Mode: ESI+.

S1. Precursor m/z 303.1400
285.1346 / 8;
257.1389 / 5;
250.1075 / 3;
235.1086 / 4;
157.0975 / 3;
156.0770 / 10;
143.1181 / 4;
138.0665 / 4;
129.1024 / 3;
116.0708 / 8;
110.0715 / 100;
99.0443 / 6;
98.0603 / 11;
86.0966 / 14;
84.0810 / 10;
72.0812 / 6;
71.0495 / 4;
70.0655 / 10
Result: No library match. No formula scored well. Fragments with one fitting formula: 156.0770 C6H10N3O2+, 110.0715 C5H8N3+, 99.0443 C5H7O2+, 98.0603 C5H8NO+, 86.0966 C5H12N+, 84.0810 C5H10N+, 72.0812 C4H10N+, 70.0655 C4H8N+. Possible markers: 110.0715 (histidine immonium). It comes off at 25 s.

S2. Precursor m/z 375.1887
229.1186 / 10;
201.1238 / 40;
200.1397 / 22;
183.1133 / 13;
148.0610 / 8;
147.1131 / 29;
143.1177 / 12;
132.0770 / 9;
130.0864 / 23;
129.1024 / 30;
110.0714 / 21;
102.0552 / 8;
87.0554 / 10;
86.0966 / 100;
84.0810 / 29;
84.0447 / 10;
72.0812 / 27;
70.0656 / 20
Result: Fragments: 201.1238 C9H17N2O3+, 86.0966 C5H12N+. Ion C15H27N4O7+, likely [M+H]+ of C15H26N4O7; structure open. (p = 0.83). It comes off at 30 s.

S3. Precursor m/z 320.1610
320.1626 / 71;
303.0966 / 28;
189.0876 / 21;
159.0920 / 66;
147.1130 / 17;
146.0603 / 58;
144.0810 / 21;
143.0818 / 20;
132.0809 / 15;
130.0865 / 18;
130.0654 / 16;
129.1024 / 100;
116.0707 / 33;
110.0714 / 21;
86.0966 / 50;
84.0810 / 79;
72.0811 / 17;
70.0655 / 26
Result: Best ion formula, uncertain: C16H22N3O4+. A better scan would help confirm this. (p = 0.68). It comes off at 35 s.

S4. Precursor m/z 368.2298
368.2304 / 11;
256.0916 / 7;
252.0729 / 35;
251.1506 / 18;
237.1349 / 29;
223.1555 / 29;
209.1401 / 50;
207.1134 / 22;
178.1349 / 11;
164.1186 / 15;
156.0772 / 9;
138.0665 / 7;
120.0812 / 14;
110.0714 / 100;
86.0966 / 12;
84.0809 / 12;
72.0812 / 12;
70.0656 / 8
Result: Ion C17H30N5O4+, likely [M+H]+ of C17H29N5O4; structure open. (p = 0.96). It comes off at 33 s.
Candidates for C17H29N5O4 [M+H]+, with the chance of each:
17% CCC(C)C(NC(=O)C(NC(=O)C(N)Cc1cnc[nH]1)C(C)C)C(=O)O
6% CC(C)CC(NC(=O)C(NC(=O)C(N)Cc1cnc[nH]1)C(C)C)C(=O)O
77% none of these

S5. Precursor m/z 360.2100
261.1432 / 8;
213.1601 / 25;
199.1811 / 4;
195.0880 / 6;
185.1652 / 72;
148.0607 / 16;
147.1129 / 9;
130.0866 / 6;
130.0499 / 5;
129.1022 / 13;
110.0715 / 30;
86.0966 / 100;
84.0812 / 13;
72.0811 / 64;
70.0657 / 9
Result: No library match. No formula scored well. Fragments with one fitting formula: 147.1129 C6H15N2O2+, 130.0866 C6H12NO2+, 130.0499 C5H8NO3+, 86.0966 C5H12N+, 84.0812 C5H10N+, 72.0811 C4H10N+, 70.0657 C4H8N+. Possible markers: 86.0966 (leucine or isoleucine immonium). It comes off at 33 s.

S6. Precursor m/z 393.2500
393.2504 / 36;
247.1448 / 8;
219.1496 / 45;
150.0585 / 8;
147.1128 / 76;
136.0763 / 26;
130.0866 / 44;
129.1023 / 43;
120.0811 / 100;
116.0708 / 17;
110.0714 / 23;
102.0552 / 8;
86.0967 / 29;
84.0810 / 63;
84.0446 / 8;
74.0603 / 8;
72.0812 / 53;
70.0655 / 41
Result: [M+H]+ of C20H32N4O4; a weak lead is phenylalanylvalyllysine, CC(C)C(NC(=O)C(N)Cc1ccccc1)C(=O)NC(CCCCN)C(=O)O or something close to it. (p = 0.52). It comes off at 26 s.
Candidates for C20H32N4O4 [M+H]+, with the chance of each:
11% phenylalanylvalyllysine, CC(C)C(NC(=O)C(N)Cc1ccccc1)C(=O)NC(CCCCN)C(=O)O
4% valylphenylalanyllysine, CC(C)C(N)C(=O)NC(Cc1ccccc1)C(=O)NC(CCCCN)C(=O)O
85% none of these

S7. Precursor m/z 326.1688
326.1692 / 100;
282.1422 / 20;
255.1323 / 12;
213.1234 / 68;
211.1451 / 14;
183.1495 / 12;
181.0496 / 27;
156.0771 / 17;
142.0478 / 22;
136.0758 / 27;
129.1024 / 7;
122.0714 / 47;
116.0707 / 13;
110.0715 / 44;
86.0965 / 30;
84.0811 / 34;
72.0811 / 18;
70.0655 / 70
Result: Fragments: 213.1234 C10H17N2O3+, 122.0714 C6H8N3+, 70.0655 C4H8N+. Ion C13H25N3NaO5+, likely [M+Na]+ of C13H25N3O5; structure open. (p = 0.77). It comes off at 30 s.

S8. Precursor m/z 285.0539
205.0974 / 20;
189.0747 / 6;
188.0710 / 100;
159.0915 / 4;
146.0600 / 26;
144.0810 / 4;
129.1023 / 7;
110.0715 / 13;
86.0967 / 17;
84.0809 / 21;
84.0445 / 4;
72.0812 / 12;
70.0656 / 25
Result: [M+H]+ of C11H12N2O5S, probably 3-(1H-indol-3-yl)-2-(sulfoamino)propanoic acid, O=C(O)C(Cc1c[nH]c2ccccc12)NS(=O)(=O)O. (p = 0.73). It comes off at 33 s.
Candidates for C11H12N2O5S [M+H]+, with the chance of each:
73% 3-(1H-indol-3-yl)-2-(sulfoamino)propanoic acid, O=C(O)C(Cc1c[nH]c2ccccc12)NS(=O)(=O)O
27% none of these

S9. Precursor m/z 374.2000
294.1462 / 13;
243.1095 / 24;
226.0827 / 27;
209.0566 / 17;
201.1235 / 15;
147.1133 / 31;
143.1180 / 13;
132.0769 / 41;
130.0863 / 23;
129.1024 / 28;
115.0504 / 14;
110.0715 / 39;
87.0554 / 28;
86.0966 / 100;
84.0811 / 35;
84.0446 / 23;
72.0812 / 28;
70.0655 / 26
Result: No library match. No formula scored well. Fragments with one fitting formula: 147.1133 C6H15N2O2+, 110.0715 C5H8N3+, 87.0554 C3H7N2O+, 86.0966 C5H12N+, 84.0811 C5H10N+, 84.0446 C4H6NO+, 72.0812 C4H10N+, 70.0655 C4H8N+. Possible markers: 110.0715 (histidine immonium), 84.0811 (lysine or pipecolate immonium), 84.0446 (glutamate or glutamine fragment). It comes off at 32 s.

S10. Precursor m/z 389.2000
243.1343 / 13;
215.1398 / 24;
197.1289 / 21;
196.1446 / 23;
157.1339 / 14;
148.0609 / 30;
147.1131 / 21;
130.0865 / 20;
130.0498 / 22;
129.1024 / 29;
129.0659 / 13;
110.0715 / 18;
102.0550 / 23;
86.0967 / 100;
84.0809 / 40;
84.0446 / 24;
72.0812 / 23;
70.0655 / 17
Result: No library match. No formula scored well. Fragments with one fitting formula: 147.1131 C6H15N2O2+, 130.0865 C6H12NO2+, 130.0498 C5H8NO3+, 102.0550 C4H8NO2+, 86.0967 C5H12N+, 84.0809 C5H10N+, 84.0446 C4H6NO+, 72.0812 C4H10N+. Possible markers: 86.0967 (leucine or isoleucine immonium), 84.0809 (lysine or pipecolate immonium), 84.0446 (glutamate or glutamine fragment). It comes off at 28 s.

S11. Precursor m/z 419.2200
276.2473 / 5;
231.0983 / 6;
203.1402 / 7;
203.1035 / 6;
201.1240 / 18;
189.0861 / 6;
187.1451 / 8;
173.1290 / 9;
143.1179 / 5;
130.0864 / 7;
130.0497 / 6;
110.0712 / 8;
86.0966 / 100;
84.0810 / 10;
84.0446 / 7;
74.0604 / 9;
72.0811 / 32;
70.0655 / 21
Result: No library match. No formula scored well. Fragments with one fitting formula: 130.0864 C6H12NO2+, 110.0712 C5H8N3+, 86.0966 C5H12N+, 84.0810 C5H10N+, 84.0446 C4H6NO+, 74.0604 C3H8NO+, 72.0811 C4H10N+, 70.0655 C4H8N+. Possible markers: 86.0966 (leucine or isoleucine immonium), 70.0655 (proline immonium). It comes off at 35 s.

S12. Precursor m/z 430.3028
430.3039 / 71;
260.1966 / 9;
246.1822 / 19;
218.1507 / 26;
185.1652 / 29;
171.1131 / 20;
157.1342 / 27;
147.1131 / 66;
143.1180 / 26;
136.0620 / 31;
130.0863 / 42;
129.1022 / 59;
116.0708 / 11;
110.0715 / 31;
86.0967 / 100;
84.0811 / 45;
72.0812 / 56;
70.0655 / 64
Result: [M+H]+ of C20H39N5O5; a weak lead is CCC(C)C(N)C(=O)NC(C(=O)NC(C)C(=O)NC(CCCCN)C(=O)O)C(C)C or something close to it. (p = 0.52). It comes off at 25 s.

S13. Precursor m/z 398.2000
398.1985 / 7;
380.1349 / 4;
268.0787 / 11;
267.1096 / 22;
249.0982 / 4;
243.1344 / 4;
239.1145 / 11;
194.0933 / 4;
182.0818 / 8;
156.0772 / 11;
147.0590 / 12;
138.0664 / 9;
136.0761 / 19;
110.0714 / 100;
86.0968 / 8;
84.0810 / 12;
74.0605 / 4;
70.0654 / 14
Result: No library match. No formula scored well. Fragments with one fitting formula: 136.0761 C8H10NO+, 110.0714 C5H8N3+, 86.0968 C5H12N+, 84.0810 C5H10N+, 70.0654 C4H8N+. Possible markers: 136.0761 (tyrosine immonium), 110.0714 (histidine immonium). It comes off at 25 s.

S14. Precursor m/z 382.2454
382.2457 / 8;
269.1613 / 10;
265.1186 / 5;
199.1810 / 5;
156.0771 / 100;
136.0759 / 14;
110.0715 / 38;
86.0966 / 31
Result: [M+H]+ of C18H31N5O4; a weak lead is CCC(C)C(NC(=O)C(N)CC(C)C)C(=O)NC(Cc1cnc[nH]1)C(=O)O or something close to it. Class: Polypeptides. (p = 0.52). It comes off at 25 s.

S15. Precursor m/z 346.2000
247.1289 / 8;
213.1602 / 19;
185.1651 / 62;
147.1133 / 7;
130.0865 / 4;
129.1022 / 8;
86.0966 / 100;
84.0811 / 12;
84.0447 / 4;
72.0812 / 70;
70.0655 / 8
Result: Fragment formulas: 213.1602 C11H21N2O2+, 185.1651 C10H21N2O+, 129.1022 C6H13N2O+, 86.0966 C5H12N+, 84.0811 C5H10N+, 72.0812 C4H10N+. Ion C15H28N3O6+, likely [M+H]+ of C15H27N3O6; structure open. (p = 0.99). It comes off at 32 s.
Candidates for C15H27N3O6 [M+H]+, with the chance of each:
11% Val-Leu-Asp, CC(C)CC(NC(=O)C(N)C(C)C)C(=O)NC(CC(=O)O)C(=O)O
5% Val-Ile-Asp, CCC(C)C(NC(=O)C(N)C(C)C)C(=O)NC(CC(=O)O)C(=O)O
3% Leu-Val-Asp, CC(C)CC(N)C(=O)NC(C(=O)NC(CC(=O)O)C(=O)O)C(C)C
81% none of these

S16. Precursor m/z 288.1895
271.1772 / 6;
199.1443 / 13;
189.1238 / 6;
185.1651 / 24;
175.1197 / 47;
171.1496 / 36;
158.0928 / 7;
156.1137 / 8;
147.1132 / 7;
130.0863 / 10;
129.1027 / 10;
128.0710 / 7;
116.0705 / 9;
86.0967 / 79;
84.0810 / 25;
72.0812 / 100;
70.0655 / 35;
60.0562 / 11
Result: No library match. No formula scored well. Fragments with one fitting formula: 147.1132 C6H15N2O2+, 86.0967 C5H12N+, 84.0810 C5H10N+, 72.0812 C4H10N+, 70.0655 C4H8N+. Possible markers: 86.0967 (leucine or isoleucine immonium), 84.0810 (lysine or pipecolate immonium), 70.0655 (proline immonium). It comes off at 27 s.

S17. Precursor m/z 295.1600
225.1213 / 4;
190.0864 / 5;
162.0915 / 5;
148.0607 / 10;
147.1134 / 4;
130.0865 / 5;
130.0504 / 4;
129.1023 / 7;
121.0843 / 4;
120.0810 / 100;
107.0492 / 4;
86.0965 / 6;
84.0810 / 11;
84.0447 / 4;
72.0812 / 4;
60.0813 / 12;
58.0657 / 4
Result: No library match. No formula scored well. Fragments with one fitting formula: 130.0865 C6H12NO2+, 120.0810 C8H10N+, 86.0965 C5H12N+, 84.0810 C5H10N+, 60.0813 C3H10N+. Possible markers: 120.0810 (phenylalanine immonium). It comes off at 31 s.

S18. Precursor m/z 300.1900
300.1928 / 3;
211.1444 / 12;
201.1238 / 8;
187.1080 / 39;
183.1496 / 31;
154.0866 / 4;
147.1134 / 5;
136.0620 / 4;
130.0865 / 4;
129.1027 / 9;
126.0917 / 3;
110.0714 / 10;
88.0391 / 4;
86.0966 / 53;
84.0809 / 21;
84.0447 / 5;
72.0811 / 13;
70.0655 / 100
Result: Fragments: 187.1080 C8H15N2O3+, 86.0966 C5H12N+, 70.0655 C4H8N+. Ion C14H26N3O4+, likely [M+H]+ of C14H25N3O4; structure open. (p = 0.96). It comes off at 33 s.
Candidates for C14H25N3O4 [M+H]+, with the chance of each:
16% Ile-Pro-Ala, CCC(C)C(N)C(=O)N1CCCC1C(=O)NC(C)C(=O)O
11% Leu-Pro-Ala, CC(C)CC(N)C(=O)N1CCCC1C(=O)NC(C)C(=O)O
73% none of these

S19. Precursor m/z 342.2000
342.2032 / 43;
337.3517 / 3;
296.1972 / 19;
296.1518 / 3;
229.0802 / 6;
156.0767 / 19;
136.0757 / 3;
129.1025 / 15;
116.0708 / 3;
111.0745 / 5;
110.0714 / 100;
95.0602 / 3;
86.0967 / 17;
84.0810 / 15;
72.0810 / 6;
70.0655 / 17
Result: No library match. No formula scored well. Fragments with one fitting formula: 129.1025 C6H13N2O+, 110.0714 C5H8N3+, 86.0967 C5H12N+, 84.0810 C5H10N+, 72.0810 C4H10N+, 70.0655 C4H8N+. Possible markers: 110.0714 (histidine immonium), 86.0967 (leucine or isoleucine immonium), 84.0810 (lysine or pipecolate immonium). It comes off at 36 s.

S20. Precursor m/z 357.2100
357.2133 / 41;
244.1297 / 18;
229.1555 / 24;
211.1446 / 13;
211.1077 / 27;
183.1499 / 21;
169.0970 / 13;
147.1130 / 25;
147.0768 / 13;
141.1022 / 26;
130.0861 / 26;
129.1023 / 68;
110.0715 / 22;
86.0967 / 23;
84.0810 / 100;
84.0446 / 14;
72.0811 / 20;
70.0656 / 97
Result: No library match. No formula scored well. Fragments with one fitting formula: 147.1130 C6H15N2O2+, 147.0768 C5H11N2O3+, 86.0967 C5H12N+, 84.0810 C5H10N+, 84.0446 C4H6NO+, 72.0811 C4H10N+, 70.0656 C4H8N+. Possible markers: 86.0967 (leucine or isoleucine immonium), 84.0810 (lysine or pipecolate immonium), 70.0656 (proline immonium). It comes off at 26 s.

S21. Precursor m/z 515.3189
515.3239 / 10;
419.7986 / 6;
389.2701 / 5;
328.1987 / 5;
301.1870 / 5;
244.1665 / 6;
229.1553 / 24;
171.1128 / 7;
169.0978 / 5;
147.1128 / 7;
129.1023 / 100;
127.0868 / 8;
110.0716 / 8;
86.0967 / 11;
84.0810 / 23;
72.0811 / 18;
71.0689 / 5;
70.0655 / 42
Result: Best ion formula, uncertain: C23H43N6O7+. Another ion of the same compound would help confirm this. (p = 0.79). It comes off at 31 s.

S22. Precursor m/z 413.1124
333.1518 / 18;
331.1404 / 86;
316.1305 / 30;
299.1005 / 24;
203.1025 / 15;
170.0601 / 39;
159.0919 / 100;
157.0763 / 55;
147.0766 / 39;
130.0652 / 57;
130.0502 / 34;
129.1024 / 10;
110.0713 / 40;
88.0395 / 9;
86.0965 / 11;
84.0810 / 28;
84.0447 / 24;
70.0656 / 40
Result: Ion C16H21N4O7S+, likely [M+H]+ of C16H20N4O7S; structure open. Class: Carboxylic acids and derivatives. (p = 0.78). It comes off at 32 s.
Candidates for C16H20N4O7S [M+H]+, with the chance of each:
15% NC(=O)CCC(NC(=O)C(Cc1c[nH]c2ccccc12)NS(=O)(=O)O)C(=O)O (in silico)
3% NC(=O)CCC(NC(=O)C(N)Cc1cn(S(=O)(=O)O)c2ccccc12)C(=O)O (in silico)
82% none of these

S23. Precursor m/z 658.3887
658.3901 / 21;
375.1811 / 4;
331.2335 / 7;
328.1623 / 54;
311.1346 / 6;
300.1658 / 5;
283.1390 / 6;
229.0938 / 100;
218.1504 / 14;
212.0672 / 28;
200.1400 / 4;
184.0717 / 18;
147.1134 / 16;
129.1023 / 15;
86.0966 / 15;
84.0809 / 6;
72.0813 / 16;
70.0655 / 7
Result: Ion C28H52N9O9+, likely [M+H]+ of C28H51N9O9; structure open. Class: Polypeptides. A better scan would help confirm this. (p = 0.85). It comes off at 27 s.

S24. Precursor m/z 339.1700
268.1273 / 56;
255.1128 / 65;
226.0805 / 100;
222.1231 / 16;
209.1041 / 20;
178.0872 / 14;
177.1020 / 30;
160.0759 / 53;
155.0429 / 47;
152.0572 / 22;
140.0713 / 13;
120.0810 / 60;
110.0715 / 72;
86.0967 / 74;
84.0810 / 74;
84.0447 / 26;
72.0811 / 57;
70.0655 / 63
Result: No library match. No formula scored well. Fragments with one fitting formula: 140.0713 C7H10NO2+, 120.0810 C8H10N+, 86.0967 C5H12N+, 84.0810 C5H10N+, 84.0447 C4H6NO+, 72.0811 C4H10N+, 70.0655 C4H8N+. Possible markers: 120.0810 (phenylalanine immonium), 86.0967 (leucine or isoleucine immonium), 84.0810 (lysine or pipecolate immonium). It comes off at 32 s.

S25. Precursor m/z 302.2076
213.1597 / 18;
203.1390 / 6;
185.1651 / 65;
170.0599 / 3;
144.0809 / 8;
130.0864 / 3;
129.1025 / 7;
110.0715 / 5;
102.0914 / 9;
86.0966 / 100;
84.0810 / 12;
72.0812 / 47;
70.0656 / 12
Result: [M+H]+ of C14H27N3O4; a weak lead is Ile-Val-Ala, CCC(C)C(N)C(=O)NC(C(=O)NC(C)C(=O)O)C(C)C or something close to it. (p = 0.51). It comes off at 36 s.
Candidates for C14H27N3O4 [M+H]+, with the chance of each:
24% Ile-Val-Ala, CCC(C)C(N)C(=O)NC(C(=O)NC(C)C(=O)O)C(C)C
4% Val-Ile-Ala, CCC(C)C(NC(=O)C(N)C(C)C)C(=O)NC(C)C(=O)O
3% Leu-Val-Ala, CC(C)CC(N)C(=O)NC(C(=O)NC(C)C(=O)O)C(C)C
69% none of these

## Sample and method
Organism: Mus musculus
MS platform: Q Exactive
Study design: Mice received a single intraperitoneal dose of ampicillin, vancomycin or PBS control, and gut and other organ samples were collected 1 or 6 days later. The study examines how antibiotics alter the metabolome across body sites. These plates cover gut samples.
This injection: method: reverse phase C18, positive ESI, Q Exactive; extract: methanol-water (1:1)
Study: ABX 3D Mouse Plates 1-16
Accession: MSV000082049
